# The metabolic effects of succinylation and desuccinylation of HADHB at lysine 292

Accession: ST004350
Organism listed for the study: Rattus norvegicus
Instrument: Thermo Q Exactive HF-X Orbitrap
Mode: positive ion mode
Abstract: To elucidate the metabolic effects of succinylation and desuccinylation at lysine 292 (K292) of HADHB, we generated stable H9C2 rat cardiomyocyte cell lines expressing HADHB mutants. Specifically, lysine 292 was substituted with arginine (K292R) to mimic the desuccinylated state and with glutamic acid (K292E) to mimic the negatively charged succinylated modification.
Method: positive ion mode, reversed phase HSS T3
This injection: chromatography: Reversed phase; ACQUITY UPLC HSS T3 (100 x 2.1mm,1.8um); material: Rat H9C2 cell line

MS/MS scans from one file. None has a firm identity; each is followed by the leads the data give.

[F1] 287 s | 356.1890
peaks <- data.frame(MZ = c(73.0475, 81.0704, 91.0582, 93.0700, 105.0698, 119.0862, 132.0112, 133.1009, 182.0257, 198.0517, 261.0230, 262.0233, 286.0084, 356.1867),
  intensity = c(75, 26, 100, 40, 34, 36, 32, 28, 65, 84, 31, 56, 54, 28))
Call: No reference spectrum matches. No confident formula. Low-mass fragments fit 119.0862 C9H11+, 105.0698 C8H9+, 93.0700 C7H9+.

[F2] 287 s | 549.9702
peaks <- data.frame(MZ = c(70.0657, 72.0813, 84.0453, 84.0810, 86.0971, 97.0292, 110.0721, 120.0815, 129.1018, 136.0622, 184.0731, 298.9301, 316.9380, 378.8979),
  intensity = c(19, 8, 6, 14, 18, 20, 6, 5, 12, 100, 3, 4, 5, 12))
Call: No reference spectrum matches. No confident formula. Low-mass fragments fit 136.0622 C5H6N5+, 97.0292 C5H5O2+, 70.0657 C4H8N+. Possible markers: 136.0622 (protonated adenine), 70.0657 (proline immonium).

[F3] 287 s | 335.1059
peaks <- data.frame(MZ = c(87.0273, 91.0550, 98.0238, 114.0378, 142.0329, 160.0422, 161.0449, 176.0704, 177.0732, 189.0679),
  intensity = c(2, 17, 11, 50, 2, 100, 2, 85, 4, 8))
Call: Ion formula C16H19N2O4S+; adduct and structure open. Class: Peptidomimetics. A better scan would help confirm this.

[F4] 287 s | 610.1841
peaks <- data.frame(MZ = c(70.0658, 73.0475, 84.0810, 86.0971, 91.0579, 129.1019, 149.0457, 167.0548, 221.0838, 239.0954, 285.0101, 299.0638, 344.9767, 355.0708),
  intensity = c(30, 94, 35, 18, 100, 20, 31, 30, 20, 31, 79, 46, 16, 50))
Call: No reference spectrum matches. No confident formula. Low-mass fragments fit 86.0971 C5H12N+, 84.0810 C5H10N+, 70.0658 C4H8N+. Possible markers: 84.0810 (lysine or pipecolate immonium), 70.0658 (proline immonium).

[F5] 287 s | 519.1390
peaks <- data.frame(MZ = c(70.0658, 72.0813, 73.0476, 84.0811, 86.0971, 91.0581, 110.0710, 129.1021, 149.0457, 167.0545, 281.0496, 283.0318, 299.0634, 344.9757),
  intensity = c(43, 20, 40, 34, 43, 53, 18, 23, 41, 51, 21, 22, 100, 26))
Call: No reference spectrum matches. No confident formula. Low-mass fragments fit 86.0971 C5H12N+, 84.0811 C5H10N+, 70.0658 C4H8N+. Possible markers: 84.0811 (lysine or pipecolate immonium), 70.0658 (proline immonium).

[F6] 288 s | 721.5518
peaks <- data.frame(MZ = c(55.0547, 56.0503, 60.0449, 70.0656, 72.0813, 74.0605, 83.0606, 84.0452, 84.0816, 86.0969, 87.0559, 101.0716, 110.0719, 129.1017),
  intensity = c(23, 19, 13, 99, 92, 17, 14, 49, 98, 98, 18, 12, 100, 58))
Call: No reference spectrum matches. No confident formula. Low-mass fragments fit 110.0719 C5H8N3+, 86.0969 C5H12N+, 70.0656 C4H8N+. Possible markers: 110.0719 (histidine immonium), 86.0969 (leucine or isoleucine immonium), 70.0656 (proline immonium).

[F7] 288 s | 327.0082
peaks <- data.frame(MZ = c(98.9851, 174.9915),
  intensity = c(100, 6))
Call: Best ion formula, uncertain: C9H19Cl3O4P+.

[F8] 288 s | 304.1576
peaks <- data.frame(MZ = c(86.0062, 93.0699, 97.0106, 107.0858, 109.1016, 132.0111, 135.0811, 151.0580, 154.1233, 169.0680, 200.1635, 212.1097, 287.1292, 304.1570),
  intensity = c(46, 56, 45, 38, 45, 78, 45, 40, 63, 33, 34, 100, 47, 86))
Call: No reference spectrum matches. No confident formula. Low-mass fragments fit 154.1233 C9H16NO+, 109.1016 C8H13+, 93.0699 C7H9+.

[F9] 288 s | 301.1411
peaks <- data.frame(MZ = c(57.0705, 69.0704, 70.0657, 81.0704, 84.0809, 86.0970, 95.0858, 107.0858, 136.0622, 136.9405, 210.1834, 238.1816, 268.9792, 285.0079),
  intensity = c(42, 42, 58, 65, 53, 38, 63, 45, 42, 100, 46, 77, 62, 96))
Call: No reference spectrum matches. No confident formula. Low-mass fragments fit 95.0858 C7H11+, 81.0704 C6H9+, 70.0657 C4H8N+. Possible markers: 70.0657 (proline immonium).

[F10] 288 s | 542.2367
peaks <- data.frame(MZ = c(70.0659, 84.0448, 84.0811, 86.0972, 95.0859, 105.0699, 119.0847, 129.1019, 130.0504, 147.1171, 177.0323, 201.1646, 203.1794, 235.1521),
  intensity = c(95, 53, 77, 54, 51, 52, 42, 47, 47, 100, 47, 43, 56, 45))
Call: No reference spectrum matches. No confident formula. Low-mass fragments fit 147.1171 C11H15+, 84.0811 C5H10N+, 70.0659 C4H8N+. Possible markers: 84.0811 (lysine or pipecolate immonium), 70.0659 (proline immonium).

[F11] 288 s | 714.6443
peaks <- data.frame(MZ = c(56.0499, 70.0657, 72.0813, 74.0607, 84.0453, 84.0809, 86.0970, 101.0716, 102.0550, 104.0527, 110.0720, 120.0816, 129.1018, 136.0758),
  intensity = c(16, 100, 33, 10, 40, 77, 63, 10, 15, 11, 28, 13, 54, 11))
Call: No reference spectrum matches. No confident formula. Low-mass fragments fit 86.0970 C5H12N+, 84.0809 C5H10N+, 70.0657 C4H8N+. Possible markers: 86.0970 (leucine or isoleucine immonium), 84.0809 (lysine or pipecolate immonium), 70.0657 (proline immonium).

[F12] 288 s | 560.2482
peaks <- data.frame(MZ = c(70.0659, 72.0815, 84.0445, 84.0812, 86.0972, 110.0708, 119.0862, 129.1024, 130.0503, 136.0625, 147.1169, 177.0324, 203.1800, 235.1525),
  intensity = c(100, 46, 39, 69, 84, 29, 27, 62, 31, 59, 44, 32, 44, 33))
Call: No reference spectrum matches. No confident formula. Low-mass fragments fit 86.0972 C5H12N+, 84.0812 C5H10N+, 70.0659 C4H8N+. Possible markers: 86.0972 (leucine or isoleucine immonium), 84.0812 (lysine or pipecolate immonium), 70.0659 (proline immonium).

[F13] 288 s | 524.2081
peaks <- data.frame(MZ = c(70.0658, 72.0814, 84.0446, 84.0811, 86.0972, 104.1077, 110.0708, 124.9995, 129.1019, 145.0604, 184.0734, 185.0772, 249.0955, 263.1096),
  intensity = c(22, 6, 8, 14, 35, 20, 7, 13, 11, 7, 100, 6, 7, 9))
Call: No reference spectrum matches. No confident formula. Low-mass fragments fit 104.1077 C5H14NO+, 86.0972 C5H12N+, 70.0658 C4H8N+. Possible markers: 104.1077 (choline), 70.0658 (proline immonium).

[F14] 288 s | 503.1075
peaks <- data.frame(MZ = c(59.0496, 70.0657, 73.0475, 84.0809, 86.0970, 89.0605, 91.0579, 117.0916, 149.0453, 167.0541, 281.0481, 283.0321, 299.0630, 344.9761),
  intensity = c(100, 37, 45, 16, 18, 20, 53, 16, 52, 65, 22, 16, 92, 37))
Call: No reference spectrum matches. No confident formula. Low-mass fragments fit 149.0453 C5H9O5+, 70.0657 C4H8N+, 59.0496 C3H7O+. Possible markers: 70.0657 (proline immonium).

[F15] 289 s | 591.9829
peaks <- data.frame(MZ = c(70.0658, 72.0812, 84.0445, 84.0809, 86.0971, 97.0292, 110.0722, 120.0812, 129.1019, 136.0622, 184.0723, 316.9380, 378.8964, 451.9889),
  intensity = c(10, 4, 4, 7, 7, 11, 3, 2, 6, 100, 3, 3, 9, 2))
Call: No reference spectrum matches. No confident formula. Low-mass fragments fit 136.0622 C5H6N5+, 97.0292 C5H5O2+, 70.0658 C4H8N+. Possible markers: 136.0622 (protonated adenine).

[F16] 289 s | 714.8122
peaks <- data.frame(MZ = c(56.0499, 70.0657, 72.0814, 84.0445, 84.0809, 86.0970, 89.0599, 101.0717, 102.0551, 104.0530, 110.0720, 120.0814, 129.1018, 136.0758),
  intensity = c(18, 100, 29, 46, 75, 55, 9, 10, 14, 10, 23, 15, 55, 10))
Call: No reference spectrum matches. No confident formula. Low-mass fragments fit 86.0970 C5H12N+, 84.0809 C5H10N+, 70.0657 C4H8N+. Possible markers: 86.0970 (leucine or isoleucine immonium), 84.0809 (lysine or pipecolate immonium), 70.0657 (proline immonium).

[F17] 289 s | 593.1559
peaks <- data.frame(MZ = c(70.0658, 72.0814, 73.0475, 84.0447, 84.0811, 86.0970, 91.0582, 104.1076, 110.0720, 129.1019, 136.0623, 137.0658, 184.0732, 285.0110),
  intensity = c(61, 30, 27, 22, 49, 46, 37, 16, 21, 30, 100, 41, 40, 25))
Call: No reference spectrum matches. No confident formula. Low-mass fragments fit 136.0623 C5H6N5+, 84.0811 C5H10N+, 70.0658 C4H8N+. Possible markers: 136.0623 (protonated adenine), 84.0811 (lysine or pipecolate immonium), 70.0658 (proline immonium).

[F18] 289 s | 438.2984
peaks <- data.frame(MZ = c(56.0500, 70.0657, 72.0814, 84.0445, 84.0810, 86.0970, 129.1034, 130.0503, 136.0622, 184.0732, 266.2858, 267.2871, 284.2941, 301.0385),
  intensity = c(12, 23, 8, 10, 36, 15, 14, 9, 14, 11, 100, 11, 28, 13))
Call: Main product ions: 266.2858 C18H36N+, 184.0732 C5H15NO4P+, 86.0970 C5H12N+, 84.0810 C5H10N+, 70.0657 C4H8N+, 56.0500 C3H6N+. A weak lead: LPE O-16:1, C21H44NO6P, [M+H]+.

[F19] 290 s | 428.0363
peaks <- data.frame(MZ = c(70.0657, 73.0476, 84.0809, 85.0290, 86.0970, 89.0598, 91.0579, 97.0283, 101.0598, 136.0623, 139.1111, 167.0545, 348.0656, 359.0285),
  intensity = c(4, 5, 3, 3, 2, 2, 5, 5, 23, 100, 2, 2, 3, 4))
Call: [M+H]+ of C10H15N5O10P2; probably Adenosine 5'-diphosphate, Nc1ncnc2c1ncn2C1OC(COP(=O)(O)OP(=O)(O)O)C(O)C1O or a near isomer. Class: Purine nucleotides.
Chance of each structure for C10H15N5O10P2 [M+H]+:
- 0.35 Adenosine 5'-diphosphate, Nc1ncnc2c1ncn2C1OC(COP(=O)(O)OP(=O)(O)O)C(O)C1O
- 0.06 Adenosine 3',5'-diphosphate, Nc1ncnc2c1ncn2C1OC(COP(=O)(O)O)C(OP(=O)(O)O)C1O
- 0.59 not listed

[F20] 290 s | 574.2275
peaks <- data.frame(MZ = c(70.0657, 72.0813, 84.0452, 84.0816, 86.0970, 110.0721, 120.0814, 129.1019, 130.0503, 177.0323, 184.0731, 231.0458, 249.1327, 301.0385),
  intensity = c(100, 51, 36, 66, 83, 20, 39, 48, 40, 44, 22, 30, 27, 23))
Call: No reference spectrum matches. No confident formula. Low-mass fragments fit 86.0970 C5H12N+, 84.0816 C5H10N+, 70.0657 C4H8N+. Possible markers: 84.0816 (lysine or pipecolate immonium), 70.0657 (proline immonium).

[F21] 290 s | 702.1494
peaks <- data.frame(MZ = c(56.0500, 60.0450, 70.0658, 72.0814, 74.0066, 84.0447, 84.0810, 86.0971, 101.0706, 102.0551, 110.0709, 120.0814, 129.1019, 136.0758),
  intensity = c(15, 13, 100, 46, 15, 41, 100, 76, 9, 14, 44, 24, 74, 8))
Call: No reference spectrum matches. No confident formula. Low-mass fragments fit 86.0971 C5H12N+, 84.0810 C5H10N+, 70.0658 C4H8N+. Possible markers: 86.0971 (leucine or isoleucine immonium), 84.0810 (lysine or pipecolate immonium), 70.0658 (proline immonium).

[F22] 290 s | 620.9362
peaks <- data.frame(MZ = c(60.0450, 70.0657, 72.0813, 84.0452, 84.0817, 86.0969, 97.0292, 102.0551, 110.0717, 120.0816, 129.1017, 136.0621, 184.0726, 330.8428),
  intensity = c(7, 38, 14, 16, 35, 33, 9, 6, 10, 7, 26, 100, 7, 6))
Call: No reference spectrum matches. No confident formula. Low-mass fragments fit 136.0621 C5H6N5+, 84.0817 C5H10N+, 70.0657 C4H8N+. Possible markers: 136.0621 (protonated adenine), 84.0817 (lysine or pipecolate immonium), 70.0657 (proline immonium).

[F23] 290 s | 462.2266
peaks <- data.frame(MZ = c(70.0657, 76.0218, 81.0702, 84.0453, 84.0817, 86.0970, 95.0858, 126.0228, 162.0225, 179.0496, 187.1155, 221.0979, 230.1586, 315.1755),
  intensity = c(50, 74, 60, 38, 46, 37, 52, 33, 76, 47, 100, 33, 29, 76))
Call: Fragments: 315.1755 C15H27N2O3S+, 187.1155 C10H19OS+, 162.0225 C5H8NO3S+, 76.0218 C2H6NS+. [M+H]+ of C20H35N3O7S; probably CCCCCCCCCC(=O)NC(CCC(=O)NC(CS)C(=O)NCC(=O)O)C(=O)O or a near isomer. Class: Carboxylic acids and derivatives.
Chance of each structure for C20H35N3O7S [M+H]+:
- 0.19 CCCCCCCCCC(=O)NC(CCC(=O)NC(CS)C(=O)NCC(=O)O)C(=O)O
- 0.09 CCCCCCCC(=O)CCSCC(NC(=O)CCC(N)C(=O)O)C(=O)NCC(=O)O (in silico)
- 0.72 not listed

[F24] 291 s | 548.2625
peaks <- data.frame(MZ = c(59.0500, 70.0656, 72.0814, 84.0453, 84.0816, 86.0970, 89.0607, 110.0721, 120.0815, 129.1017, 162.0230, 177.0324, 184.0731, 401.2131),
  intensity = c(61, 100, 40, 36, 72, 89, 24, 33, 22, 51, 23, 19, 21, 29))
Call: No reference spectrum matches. No confident formula. Low-mass fragments fit 86.0970 C5H12N+, 84.0816 C5H10N+, 70.0656 C4H8N+. Possible markers: 84.0816 (lysine or pipecolate immonium), 70.0656 (proline immonium).

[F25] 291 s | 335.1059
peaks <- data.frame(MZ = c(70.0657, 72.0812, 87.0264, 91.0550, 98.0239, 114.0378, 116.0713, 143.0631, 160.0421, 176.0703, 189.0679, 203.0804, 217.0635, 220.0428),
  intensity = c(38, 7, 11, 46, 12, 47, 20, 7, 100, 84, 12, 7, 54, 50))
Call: Fragments: 220.0428 C11H10NO2S+, 116.0713 C5H10NO2+, 114.0378 C5H8NS+, 98.0239 C4H4NO2+, 91.0550 C7H7+, 70.0657 C4H8N+. [M+H]+ of C16H18N2O4S; probably Penicillin G, CC1(C)SC2C(NC(=O)Cc3ccccc3)C(=O)N2C1C(=O)O or a near isomer.

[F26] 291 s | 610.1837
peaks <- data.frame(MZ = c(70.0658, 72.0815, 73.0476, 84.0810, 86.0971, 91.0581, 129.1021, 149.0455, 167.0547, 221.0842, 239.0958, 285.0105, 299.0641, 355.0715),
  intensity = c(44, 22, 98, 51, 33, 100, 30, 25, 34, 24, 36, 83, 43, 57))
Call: Likely siloxane background ion.

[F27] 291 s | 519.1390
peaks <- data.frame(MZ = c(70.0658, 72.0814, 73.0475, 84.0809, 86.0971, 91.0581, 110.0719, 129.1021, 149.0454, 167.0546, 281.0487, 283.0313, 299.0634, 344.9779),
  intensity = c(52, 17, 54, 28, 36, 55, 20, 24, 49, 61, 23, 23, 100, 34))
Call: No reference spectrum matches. No confident formula. Low-mass fragments fit 149.0454 C5H9O5+, 86.0971 C5H12N+, 70.0658 C4H8N+. Possible markers: 70.0658 (proline immonium).

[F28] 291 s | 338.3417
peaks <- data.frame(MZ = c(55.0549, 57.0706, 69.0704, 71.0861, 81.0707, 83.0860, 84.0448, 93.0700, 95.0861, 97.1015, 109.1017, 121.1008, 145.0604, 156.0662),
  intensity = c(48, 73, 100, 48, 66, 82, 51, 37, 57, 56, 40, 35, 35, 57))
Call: A weak lead: FA 22:1 amide, C22H43NO, [M+H]+.

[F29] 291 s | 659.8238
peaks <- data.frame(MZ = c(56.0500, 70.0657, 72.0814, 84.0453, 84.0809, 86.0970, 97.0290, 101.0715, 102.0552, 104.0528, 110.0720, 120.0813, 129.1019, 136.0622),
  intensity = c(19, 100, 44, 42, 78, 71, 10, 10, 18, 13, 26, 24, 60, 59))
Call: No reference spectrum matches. No confident formula. Low-mass fragments fit 86.0970 C5H12N+, 84.0809 C5H10N+, 70.0657 C4H8N+. Possible markers: 86.0970 (leucine or isoleucine immonium), 84.0809 (lysine or pipecolate immonium), 70.0657 (proline immonium).
